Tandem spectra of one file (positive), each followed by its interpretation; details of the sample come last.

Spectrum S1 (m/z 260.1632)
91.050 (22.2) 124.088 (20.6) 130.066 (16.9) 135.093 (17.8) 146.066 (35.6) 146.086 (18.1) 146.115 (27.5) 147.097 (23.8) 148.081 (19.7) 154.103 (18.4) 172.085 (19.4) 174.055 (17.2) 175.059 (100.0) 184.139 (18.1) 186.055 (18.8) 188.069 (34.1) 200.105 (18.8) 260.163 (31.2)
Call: Ion formula C16H22NO2+; adduct and structure open. This scan alone may not settle the call. Much of the strong signal is not assigned to this ion. Retention time: 678 s.

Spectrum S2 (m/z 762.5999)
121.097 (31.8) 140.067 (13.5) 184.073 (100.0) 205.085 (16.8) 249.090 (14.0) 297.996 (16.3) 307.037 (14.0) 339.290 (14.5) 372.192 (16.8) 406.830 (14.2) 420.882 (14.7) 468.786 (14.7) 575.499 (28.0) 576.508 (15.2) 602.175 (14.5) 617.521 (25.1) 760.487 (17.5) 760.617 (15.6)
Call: Probably PC 34:0, C42H84NO8P, as [M+H]+. Retention time: 799 s.

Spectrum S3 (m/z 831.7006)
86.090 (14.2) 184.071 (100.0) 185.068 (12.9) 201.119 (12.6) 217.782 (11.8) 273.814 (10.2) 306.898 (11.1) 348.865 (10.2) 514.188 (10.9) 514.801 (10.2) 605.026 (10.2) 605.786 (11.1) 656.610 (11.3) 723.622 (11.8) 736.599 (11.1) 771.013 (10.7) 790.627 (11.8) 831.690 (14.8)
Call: Tentative composition C47H96N2O7P+. This scan alone may not settle the call. Retention time: 810 s.

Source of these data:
Organism listed for the study: Homo sapiens
Mass spectrometer: maXis
Preparation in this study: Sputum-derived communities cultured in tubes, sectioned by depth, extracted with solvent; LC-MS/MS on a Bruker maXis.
Material: sputum culture section
Treatment: untreated
Project: 3D WinCF Tubes
